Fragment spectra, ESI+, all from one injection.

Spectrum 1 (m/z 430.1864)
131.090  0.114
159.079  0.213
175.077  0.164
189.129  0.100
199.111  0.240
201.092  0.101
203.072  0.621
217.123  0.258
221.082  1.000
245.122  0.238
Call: No confident match or formula. Retention time: 1.4 min.

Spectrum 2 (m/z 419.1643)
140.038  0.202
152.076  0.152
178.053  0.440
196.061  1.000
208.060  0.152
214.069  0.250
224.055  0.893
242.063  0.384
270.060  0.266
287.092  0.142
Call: Ranked ion formulas (unconfirmed): C21H27N2O5S+ 0.23. Retention time: 1.5 min.

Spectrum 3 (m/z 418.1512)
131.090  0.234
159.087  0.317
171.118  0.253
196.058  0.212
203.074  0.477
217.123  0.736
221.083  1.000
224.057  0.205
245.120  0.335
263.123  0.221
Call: Small ions: 171.118 C13H15+. Retention time: 2.2 min.

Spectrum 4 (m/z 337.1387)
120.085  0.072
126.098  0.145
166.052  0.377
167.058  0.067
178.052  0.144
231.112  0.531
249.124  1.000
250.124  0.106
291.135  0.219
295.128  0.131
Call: Ion C16H21N2O6+, likely [M+H]+ of C16H20N2O6; structure open. Likely class: Carboxylic acids and derivatives. Retention time: 2.5 min.
Peak formulas, by exact mass: 295.128 C14H19N2O5+ loss of C2H2O | 291.135 C15H19N2O4+ loss of CH2O2 | 249.124 C13H17N2O3+ loss of C3H4O3 | 178.052 C9H8NO3+ loss of C7H13NO3 | 166.052 C8H8NO3+ loss of C8H13NO3

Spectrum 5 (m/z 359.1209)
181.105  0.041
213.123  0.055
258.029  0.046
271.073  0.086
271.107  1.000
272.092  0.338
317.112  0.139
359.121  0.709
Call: Ion C16H20N2NaO6+, likely [M+Na]+ of C16H20N2O6; structure open. Likely class: Carboxylic acids and derivatives. This ion alone may not settle the call. Retention time: 2.6 min.
Peak formulas, by exact mass: 359.121 C16H20N2NaO6+ precursor | 317.112 C14H18N2NaO5+ loss of C2H2O | 271.107 C13H16N2NaO3+ loss of C3H4O3 | 271.073 C14H11N2O4+ loss of C2H9NaO2

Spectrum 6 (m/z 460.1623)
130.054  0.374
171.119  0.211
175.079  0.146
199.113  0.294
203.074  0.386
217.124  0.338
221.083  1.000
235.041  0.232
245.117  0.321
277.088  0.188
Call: Best ion formula, uncertain: C20H30NO9S+. Retention time: 2.8 min.
Peak formulas, by exact mass: 277.088 C18H13O3+ loss of C2H17NO6S | 245.117 C15H17O3+ | 221.083 C12H13O4+ | 217.124 C14H17O2+ | 203.074 C9H15O3S+ | 199.113 C14H15O+ | 175.079 C8H15O2S+

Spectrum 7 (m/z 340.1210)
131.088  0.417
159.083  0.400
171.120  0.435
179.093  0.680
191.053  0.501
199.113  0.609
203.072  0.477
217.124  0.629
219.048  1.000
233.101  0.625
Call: Best ion formula, uncertain: C16H22NO5S+. Retention time: 2.8 min.
Peak formulas, by exact mass: 233.101 C14H17OS+ loss of C2H5NO4 | 219.048 C12H11O2S+ loss of C4H11NO3 | 217.124 C14H17O2+ loss of C2H5NO3S | 203.072 C12H11O3+ loss of C4H11NO2S | 199.113 C14H15O+ loss of C2H7NO4S | 191.053 C11H11OS+ loss of C5H11NO4 | 179.093 C7H15O5+ loss of C9H7NS | 159.083 C8H15OS+ loss of C8H7NO4

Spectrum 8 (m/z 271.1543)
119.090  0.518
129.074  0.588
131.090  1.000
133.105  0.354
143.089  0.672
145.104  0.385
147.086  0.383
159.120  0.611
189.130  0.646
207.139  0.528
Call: Best ion formula, uncertain: C14H23O5+. This scan alone may not settle the call. Much of the strong signal is not assigned to this ion. Retention time: 2.9 min.

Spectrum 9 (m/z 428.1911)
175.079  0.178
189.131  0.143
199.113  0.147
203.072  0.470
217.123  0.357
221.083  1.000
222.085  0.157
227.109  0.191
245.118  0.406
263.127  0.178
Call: Ion C20H30NO9+, likely [M+NH4]+ of C20H26O9; structure open. Likely class: Prenol lipids. Retention time: 2.9 min.
Peak formulas, by exact mass: 263.127 C15H19O4+ loss of C5H11NO5 | 245.118 C15H17O3+ loss of C5H13NO6 | 227.109 C15H15O2+ | 221.083 C12H13O4+ | 217.123 C14H17O2+ | 203.072 C12H11O3+ | 199.113 C14H15O+

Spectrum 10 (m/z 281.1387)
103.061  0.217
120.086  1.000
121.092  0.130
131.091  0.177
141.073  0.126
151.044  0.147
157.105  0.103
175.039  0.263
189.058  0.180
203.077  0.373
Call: Best ion formula, uncertain: C15H21O5+. This ion alone may not settle the call. Much of the strong signal is not assigned to this ion. Retention time: 2.9 min.

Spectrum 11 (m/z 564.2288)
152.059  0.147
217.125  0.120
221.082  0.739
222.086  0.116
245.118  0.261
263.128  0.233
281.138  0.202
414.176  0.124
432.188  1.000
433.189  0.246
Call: Best ion formula, uncertain: C25H34N5O10+. Retention time: 2.9 min.
Peak formulas, by exact mass: 263.128 C15H19O4+ | 245.118 C15H17O3+ | 217.125 C14H17O2+ | 152.059 C7H8N2O2+•

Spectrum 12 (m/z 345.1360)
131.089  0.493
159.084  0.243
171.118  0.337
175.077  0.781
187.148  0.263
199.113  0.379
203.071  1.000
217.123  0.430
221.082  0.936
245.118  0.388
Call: Small ions: 171.118 C13H15+. Retention time: 2.9 min.

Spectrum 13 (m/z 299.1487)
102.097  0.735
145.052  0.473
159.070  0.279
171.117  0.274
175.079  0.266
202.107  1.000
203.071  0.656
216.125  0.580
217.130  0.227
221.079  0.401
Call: Ion formula C15H23O6+; adduct and structure open. Much of the strong signal is not assigned to this ion. Retention time: 3.0 min.

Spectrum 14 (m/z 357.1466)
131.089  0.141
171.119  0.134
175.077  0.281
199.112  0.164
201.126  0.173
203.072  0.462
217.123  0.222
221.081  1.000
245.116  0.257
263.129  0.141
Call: Ranked ion formulas (unconfirmed): C16H25N2O5S+ 0.19. Retention time: 3.0 min.

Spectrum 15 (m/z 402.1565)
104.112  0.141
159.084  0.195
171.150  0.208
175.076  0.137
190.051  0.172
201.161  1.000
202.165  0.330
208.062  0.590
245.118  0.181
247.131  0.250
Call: Best ion formula, uncertain: C18H28NO7S+. This scan alone may not settle the call. Retention time: 3.0 min.

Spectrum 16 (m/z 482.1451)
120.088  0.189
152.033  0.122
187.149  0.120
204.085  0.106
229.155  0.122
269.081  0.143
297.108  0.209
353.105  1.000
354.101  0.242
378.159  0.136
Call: Neutral losses: C5H7NO3 to 353.105. Retention time: 3.0 min.

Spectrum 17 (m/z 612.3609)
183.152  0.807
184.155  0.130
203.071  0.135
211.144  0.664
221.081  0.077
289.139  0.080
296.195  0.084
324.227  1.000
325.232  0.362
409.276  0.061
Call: Best ion formula, uncertain: C29H50N5O9+. Retention time: 3.0 min.
Peak formulas, by exact mass: 324.227 C12H30N5O5+ | 296.195 C10H26N5O5+ | 221.081 C12H13O4+ | 203.071 C12H11O3+

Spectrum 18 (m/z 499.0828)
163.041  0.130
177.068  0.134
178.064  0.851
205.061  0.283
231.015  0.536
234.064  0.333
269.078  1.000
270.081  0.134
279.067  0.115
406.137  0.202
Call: Probably not a sample metabolite as such: calcium adduct ion, CaC16H24N2O12Na+. Retention time: 3.1 min.

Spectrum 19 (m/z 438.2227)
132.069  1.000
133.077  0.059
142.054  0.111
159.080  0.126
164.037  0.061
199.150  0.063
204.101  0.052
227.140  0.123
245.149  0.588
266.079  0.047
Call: Ion C21H32N3O7+, likely [M+H]+ of C21H31N3O7; structure open. Retention time: 3.1 min.
Peak formulas, by exact mass: 266.079 C11H12N3O5+ loss of C10H20O2 | 245.149 C11H21N2O4+ loss of C10H11NO3 | 227.140 C11H19N2O3+ | 199.150 C15H19+ | 159.080 C9H9N3+• | 142.054 C9H6N2+• | 133.077 C8H9N2+ | 132.069 C8H8N2+•

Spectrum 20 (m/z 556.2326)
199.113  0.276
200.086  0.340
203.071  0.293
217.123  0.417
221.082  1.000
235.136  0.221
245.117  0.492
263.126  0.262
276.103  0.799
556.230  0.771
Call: Unassigned. Retention time: 3.1 min.

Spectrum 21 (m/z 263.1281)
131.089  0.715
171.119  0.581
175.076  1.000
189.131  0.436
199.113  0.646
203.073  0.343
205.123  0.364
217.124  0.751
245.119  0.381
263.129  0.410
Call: Ion C15H19O4+, likely [M+H]+ of C15H18O4; structure open. Retention time: 3.2 min.
Peak formulas, by exact mass: 263.129 C15H19O4+ precursor | 245.119 C15H17O3+ loss of H2O | 217.124 C14H17O2+ loss of CH2O2 | 205.123 C13H17O2+ loss of C2H2O2 | 199.113 C14H15O+ loss of CH2O2 + H2O | 175.076 C11H11O2+ loss of C4H8O2 | 171.119 C13H15+ loss of C2H4O4

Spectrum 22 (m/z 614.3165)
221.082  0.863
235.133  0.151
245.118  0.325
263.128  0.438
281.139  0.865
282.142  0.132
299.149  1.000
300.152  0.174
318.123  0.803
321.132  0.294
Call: Best ion formula, uncertain: C30H48NO12+. Retention time: 3.2 min.
Peak formulas, by exact mass: 321.132 C24H17O+ | 318.123 C13H20NO8+ | 299.149 C15H23O6+ | 281.139 C15H21O5+ | 263.128 C15H19O4+ | 245.118 C15H17O3+ | 235.133 C14H19O3+ | 221.082 C12H13O4+

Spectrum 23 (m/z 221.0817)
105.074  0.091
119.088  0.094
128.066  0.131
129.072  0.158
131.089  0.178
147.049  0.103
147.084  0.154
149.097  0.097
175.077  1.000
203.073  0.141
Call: Best ion formula, uncertain: C12H13O4+. Retention time: 3.2 min.
Peak formulas, by exact mass: 203.073 C12H11O3+ loss of H2O | 175.077 C11H11O2+ loss of CH2O2 | 149.097 C10H13O+ loss of C2O3

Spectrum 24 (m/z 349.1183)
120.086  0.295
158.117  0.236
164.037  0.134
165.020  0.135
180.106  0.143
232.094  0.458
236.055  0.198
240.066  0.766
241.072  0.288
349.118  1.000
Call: Ion formula C20H17N2O4+; adduct and structure open. This scan alone may not settle the call. Retention time: 3.2 min.

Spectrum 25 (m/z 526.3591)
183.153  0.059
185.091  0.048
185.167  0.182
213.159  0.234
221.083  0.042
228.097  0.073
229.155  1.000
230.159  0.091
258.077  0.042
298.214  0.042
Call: Ion C26H48N5O6+, likely [M+H]+ of C26H47N5O6; structure open. Retention time: 3.3 min.
Peak formulas, by exact mass: 298.214 C15H28N3O3+ | 228.097 C9H14N3O4+ | 185.167 C10H21N2O+

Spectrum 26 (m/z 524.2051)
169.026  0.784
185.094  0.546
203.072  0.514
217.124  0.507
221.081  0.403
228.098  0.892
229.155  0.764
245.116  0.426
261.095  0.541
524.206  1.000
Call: Unassigned. Retention time: 3.3 min.

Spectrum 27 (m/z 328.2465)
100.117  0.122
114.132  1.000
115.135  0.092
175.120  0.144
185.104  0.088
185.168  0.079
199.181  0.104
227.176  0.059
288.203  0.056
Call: Best ion formula, uncertain: C18H34NO4+. This spectrum alone may not be enough to confirm it. Much of the strong signal is not assigned to this ion. Retention time: 3.3 min.

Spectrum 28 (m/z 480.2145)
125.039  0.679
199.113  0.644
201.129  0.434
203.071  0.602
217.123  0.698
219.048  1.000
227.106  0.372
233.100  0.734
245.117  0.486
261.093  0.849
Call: Unassigned. Retention time: 3.3 min.

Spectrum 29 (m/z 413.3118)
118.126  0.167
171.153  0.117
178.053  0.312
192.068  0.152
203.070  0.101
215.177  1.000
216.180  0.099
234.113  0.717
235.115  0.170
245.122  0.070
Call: Ion C21H41N4O4+, likely [M+H]+ of C21H40N4O4; structure open. Retention time: 3.3 min.

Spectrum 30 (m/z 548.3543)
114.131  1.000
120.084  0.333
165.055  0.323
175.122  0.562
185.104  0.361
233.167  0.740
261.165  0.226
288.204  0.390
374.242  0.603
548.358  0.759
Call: Best ion formula, uncertain: C27H46N7O5+. Retention time: 3.4 min.
Peak formulas, by exact mass: 548.358 C27H46N7O5+ precursor | 374.242 C16H32N5O5+ loss of C11H14N2 | 288.204 C12H26N5O3+ | 261.165 C20H21+ | 233.167 C14H21N2O+ | 185.104 C7H13N4O2+ | 165.055 C9H9O3+

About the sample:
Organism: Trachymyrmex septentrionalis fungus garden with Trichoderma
Mass spectrometer: impact
Extract: dichloromethane-methanol 2:1
Treatment: Trichoderma sp. JKS1884
Material: fungus garden
Study: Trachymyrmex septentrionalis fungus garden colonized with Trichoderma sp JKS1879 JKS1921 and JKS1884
